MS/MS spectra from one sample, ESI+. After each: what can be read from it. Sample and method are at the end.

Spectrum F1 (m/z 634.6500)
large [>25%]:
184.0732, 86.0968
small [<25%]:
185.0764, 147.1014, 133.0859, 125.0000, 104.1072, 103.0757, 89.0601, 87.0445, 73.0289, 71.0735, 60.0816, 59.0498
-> Small ions: 89.0601 C4H9O2+, 86.0968 C5H12N+, 73.0289 C3H5O2+, 60.0816 C3H10N+, 59.0498 C3H7O+. Possible markers: 89.0601 (polyethylene glycol unit). Elutes at 8.3 min.

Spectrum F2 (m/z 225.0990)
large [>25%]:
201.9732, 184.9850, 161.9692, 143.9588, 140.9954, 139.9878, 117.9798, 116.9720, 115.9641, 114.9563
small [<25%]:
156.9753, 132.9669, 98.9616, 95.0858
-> Reads as inorganic or metal-containing ion. A better scan would help confirm this. Elutes at 8.5 min.

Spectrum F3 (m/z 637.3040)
large [>25%]:
637.3049 [C33H51O8P2+ (precursor)], 581.2424 [C29H43O8P2+ (C4H8 lost)], 337.0232, 147.1167 [C11H15+], 83.0496 [C5H7O+], 57.0706 [C4H9+]
small [<25%]:
525.1799 [C25H35O8P2+ (C8H16 lost)], 469.1169 [C21H27O8P2+ (C12H24 lost)], 393.0858 [C15H23O8P2+], 239.0464, 175.0153 [C6H8O4P+], 151.0153 [C4H8O4P+], 141.0697 [C11H9+], 91.0546 [C7H7+]
-> Tentative composition C33H51O8P2+. Elutes at 8.5 min.

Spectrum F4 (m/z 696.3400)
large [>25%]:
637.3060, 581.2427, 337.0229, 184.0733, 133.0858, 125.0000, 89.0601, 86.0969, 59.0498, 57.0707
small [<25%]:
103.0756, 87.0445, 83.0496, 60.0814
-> Small ions: 89.0601 C4H9O2+, 87.0445 C4H7O2+, 86.0969 C5H12N+, 60.0814 C3H10N+, 59.0498 C3H7O+, 57.0707 C4H9+. Possible markers: 89.0601 (polyethylene glycol unit). Formula candidates: C38H50NO11+ 0.13. Elutes at 8.5 min.

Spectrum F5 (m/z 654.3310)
large [>25%]:
637.3051 [C33H51O8P2+ (NH3 lost)], 581.2422 [C29H43O8P2+ (C4H11N lost)], 525.1799 [C25H35O8P2+ (C8H19N lost)], 393.0858 [C15H23O8P2+], 337.0233, 184.0732 [C5H15NO4P+], 147.1167 [C11H15+], 83.0496 [C5H7O+], 57.0706 [C4H9+]
small [<25%]:
469.1173 [C21H27O8P2+ (C12H27N lost)], 181.0259 [C5H10O5P+], 175.0154 [C6H8O4P+], 89.0602, 86.0968
-> Tentative composition C33H54NO8P2+. Elutes at 8.5 min.

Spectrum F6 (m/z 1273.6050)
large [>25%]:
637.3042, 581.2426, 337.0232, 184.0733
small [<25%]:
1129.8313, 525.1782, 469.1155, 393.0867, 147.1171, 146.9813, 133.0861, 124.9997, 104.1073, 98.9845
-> Possibly a dimer of the ion at 637.3042. Small ions: 147.1171 C11H15+, 104.1073 C5H14NO+. Elutes at 8.5 min.

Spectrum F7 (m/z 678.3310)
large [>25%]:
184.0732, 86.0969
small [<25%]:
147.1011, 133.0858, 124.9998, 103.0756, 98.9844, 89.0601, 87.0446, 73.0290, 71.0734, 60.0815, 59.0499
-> Small ions: 89.0601 C4H9O2+, 86.0969 C5H12N+, 60.0815 C3H10N+, 59.0499 C3H7O+. Possible markers: 89.0601 (polyethylene glycol unit). Elutes at 8.6 min.

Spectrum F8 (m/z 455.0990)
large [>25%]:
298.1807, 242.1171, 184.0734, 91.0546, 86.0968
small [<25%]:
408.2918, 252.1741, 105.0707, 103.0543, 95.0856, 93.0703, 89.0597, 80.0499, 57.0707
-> Small ions: 105.0707 C8H9+, 103.0543 C8H7+, 95.0856 C7H11+, 93.0703 C7H9+, 91.0546 C7H7+, 89.0597 C4H9O2+, 86.0968 C5H12N+, 80.0499 C5H6N+, 57.0707 C4H9+. Possible markers: 91.0546 (benzyl or tropylium), 89.0597 (polyethylene glycol unit). Elutes at 8.7 min.

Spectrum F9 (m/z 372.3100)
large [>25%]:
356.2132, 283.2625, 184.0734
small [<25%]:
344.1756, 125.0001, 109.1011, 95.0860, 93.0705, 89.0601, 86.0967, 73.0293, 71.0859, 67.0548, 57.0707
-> Small ions: 95.0860 C7H11+, 93.0705 C7H9+, 89.0601 C4H9O2+, 86.0967 C5H12N+, 73.0293 C3H5O2+, 71.0859 C5H11+, 67.0548 C5H7+, 57.0707 C4H9+. Elutes at 8.7 min.

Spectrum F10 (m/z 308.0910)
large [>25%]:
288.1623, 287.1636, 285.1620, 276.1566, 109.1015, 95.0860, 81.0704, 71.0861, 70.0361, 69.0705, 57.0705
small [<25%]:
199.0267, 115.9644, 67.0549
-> Small ions: 109.1015 C8H13+, 95.0860 C7H11+, 81.0704 C6H9+, 71.0861 C5H11+, 69.0705 C5H9+, 67.0549 C5H7+, 57.0705 C4H9+. Elutes at 8.8 min.

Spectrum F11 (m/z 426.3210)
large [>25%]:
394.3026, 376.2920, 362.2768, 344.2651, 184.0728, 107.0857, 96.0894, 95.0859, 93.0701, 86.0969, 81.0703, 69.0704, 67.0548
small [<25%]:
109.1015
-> Small ions: 109.1015 C8H13+, 107.0857 C8H11+, 95.0859 C7H11+, 93.0701 C7H9+, 86.0969 C5H12N+, 81.0703 C6H9+, 69.0704 C5H9+, 67.0548 C5H7+. Elutes at 8.8 min.

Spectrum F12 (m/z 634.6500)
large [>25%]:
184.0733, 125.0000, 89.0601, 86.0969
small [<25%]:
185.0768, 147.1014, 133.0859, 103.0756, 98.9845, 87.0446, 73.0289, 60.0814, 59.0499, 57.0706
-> Small ions: 89.0601 C4H9O2+, 87.0446 C4H7O2+, 86.0969 C5H12N+, 73.0289 C3H5O2+, 60.0814 C3H10N+, 59.0499 C3H7O+. Possible markers: 89.0601 (polyethylene glycol unit). Elutes at 8.8 min.

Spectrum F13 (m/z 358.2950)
large [>25%]:
298.2819, 266.2556, 248.2451, 121.1012 [C9H13+], 97.1015 [C7H13+], 95.0860 [C7H11+], 93.0702 [C7H9+], 83.0860 [C6H11+], 81.0704 [C6H9+], 71.0861 [C5H11+], 69.0704 [C5H9+], 67.0548 [C5H7+], 57.0706 [C4H9+], 55.0550 [C4H7+]
-> The ion is C20H40NO4+. A better scan would help confirm this. Elutes at 9.1 min.

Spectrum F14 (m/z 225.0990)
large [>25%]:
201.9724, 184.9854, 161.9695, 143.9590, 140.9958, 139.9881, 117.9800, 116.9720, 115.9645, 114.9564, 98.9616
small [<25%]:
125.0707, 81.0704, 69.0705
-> Reads as inorganic or metal-containing ion. A better scan would help confirm this. Elutes at 9.1 min.

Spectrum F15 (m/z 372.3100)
large [>25%]:
356.2106, 354.3228, 283.2630 [C18H35O2+ (C3H7NO2 lost)], 146.1043, 145.1010 [C11H13+], 105.0703 [C8H9+], 95.0858 [C7H11+], 93.0704 [C7H9+], 81.0703 [C6H9+], 69.0704 [C5H9+]
small [<25%]:
184.0734, 109.1016 [C8H13+], 67.0547 [C5H7+], 57.0706 [C4H9+]
-> Tentative composition C21H42NO4+. Elutes at 9.3 min.

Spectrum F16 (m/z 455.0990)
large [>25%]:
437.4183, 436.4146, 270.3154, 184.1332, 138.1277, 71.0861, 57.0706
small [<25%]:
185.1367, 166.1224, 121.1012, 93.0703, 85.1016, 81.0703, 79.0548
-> Small ions: 93.0703 C7H9+, 85.1016 C6H13+, 81.0703 C6H9+, 79.0548 C6H7+, 71.0861 C5H11+, 57.0706 C4H9+. Elutes at 9.4 min.

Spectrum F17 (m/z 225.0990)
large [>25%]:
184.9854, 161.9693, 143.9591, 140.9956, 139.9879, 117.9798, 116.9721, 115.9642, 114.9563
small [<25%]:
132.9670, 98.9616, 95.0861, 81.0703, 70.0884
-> Reads as inorganic or metal-containing ion. A better scan would help confirm this. Elutes at 9.4 min.

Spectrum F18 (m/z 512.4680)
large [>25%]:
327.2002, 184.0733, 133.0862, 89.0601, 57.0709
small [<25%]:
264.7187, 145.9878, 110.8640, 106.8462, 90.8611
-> Tentative composition C31H62NO4+. Elutes at 9.5 min.

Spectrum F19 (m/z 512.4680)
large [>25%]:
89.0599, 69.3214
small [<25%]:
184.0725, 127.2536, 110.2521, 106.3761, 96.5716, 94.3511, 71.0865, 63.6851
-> Tentative composition C31H62NO4+. A better scan would help confirm this. Much of the strong signal is not assigned to this ion. Elutes at 9.5 min.

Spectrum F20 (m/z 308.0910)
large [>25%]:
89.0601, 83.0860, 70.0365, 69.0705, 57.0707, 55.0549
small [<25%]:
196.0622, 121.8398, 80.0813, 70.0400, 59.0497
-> Tentative composition C18H14NO4+. A better scan would help confirm this. Elutes at 9.6 min.

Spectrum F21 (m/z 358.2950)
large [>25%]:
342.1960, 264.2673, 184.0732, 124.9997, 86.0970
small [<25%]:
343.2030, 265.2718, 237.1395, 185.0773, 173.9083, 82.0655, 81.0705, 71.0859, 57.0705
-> Small ions: 86.0970 C5H12N+, 82.0655 C5H8N+, 81.0705 C6H9+, 71.0859 C5H11+, 57.0705 C4H9+. Elutes at 9.6 min.

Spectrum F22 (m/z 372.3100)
large [>25%]:
356.2113, 283.2629 [C18H35O2+ (C3H7NO2 lost)]
small [<25%]:
357.2141, 344.1747, 133.0856, 109.1011 [C8H13+], 95.0858 [C7H11+], 89.0599, 81.0702 [C6H9+], 79.0550 [C6H7+], 73.0290 [C3H5O2+], 71.0861 [C5H11+], 69.0703 [C5H9+], 57.0705 [C4H9+]
-> Tentative composition C21H42NO4+. Elutes at 9.7 min.

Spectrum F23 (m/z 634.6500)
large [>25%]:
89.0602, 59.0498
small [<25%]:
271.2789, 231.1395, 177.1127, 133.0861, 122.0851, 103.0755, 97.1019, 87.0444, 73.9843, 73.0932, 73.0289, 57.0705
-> Small ions: 89.0602 C4H9O2+, 87.0444 C4H7O2+, 73.0289 C3H5O2+, 59.0498 C3H7O+, 57.0705 C4H9+. Possible markers: 89.0602 (polyethylene glycol unit). Elutes at 10.1 min.

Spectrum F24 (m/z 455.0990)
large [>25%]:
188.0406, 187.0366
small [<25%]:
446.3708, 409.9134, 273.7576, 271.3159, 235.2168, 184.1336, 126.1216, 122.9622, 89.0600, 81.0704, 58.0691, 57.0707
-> Small ions: 89.0600 C4H9O2+, 81.0704 C6H9+, 57.0707 C4H9+. Elutes at 10.2 min.

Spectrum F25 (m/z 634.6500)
large [>25%]:
503.8813, 489.7045, 133.0859, 109.1008 [C8H13+], 97.1007 [C7H13+], 95.0856 [C7H11+], 89.0600, 83.0860 [C6H11+], 81.0705 [C6H9+], 59.0498 [C3H7O+], 57.0705 [C4H9+], 56.9491
-> Tentative composition C42H84NO2+. A better scan would help confirm this. Elutes at 10.5 min.

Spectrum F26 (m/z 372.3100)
large [>25%]:
356.2126, 283.2624 [C18H35O2+ (C3H7NO2 lost)]
small [<25%]:
357.2170, 344.1761, 162.1350, 148.1198, 109.1014 [C8H13+], 95.0859 [C7H11+], 85.1017 [C6H13+], 82.0736, 81.0706 [C6H9+], 71.0861 [C5H11+], 67.0549 [C5H7+], 57.0707 [C4H9+]
-> Tentative composition C21H42NO4+. Elutes at 10.5 min.

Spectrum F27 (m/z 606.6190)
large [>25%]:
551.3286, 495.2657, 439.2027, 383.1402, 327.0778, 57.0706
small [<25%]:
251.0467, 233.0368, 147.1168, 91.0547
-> Small ions: 91.0547 C7H7+, 57.0706 C4H9+. Elutes at 11.3 min.

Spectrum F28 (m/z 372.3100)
large [>25%]:
356.2122, 283.2627 [C18H35O2+ (C3H7NO2 lost)]
small [<25%]:
357.2186, 355.2004, 344.1765, 327.2018, 287.1473, 110.8708, 89.0602, 85.1019 [C6H13+], 73.0288 [C3H5O2+], 71.0863 [C5H11+], 57.0706 [C4H9+], 55.0553 [C4H7+]
-> Tentative composition C21H42NO4+. This spectrum alone may not be enough to confirm it. Elutes at 11.5 min.

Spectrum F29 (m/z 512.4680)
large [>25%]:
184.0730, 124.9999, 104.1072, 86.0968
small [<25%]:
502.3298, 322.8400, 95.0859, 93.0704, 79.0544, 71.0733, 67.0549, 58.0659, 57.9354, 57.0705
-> Small ions: 104.1072 C5H14NO+, 95.0859 C7H11+, 93.0704 C7H9+, 86.0968 C5H12N+, 79.0544 C6H7+, 67.0549 C5H7+, 58.0659 C3H8N+, 57.0705 C4H9+. Possible markers: 104.1072 (choline). Elutes at 12.1 min.

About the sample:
Sample origin: Papio
Instrument: Q Exactive
Preparation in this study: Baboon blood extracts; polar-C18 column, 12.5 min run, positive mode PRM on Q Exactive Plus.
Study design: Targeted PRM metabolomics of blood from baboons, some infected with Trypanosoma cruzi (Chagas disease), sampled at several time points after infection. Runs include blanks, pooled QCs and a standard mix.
Material: blood
Method: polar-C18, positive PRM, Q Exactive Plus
Data set: Massive UTEP BB Pos PRM 04192019
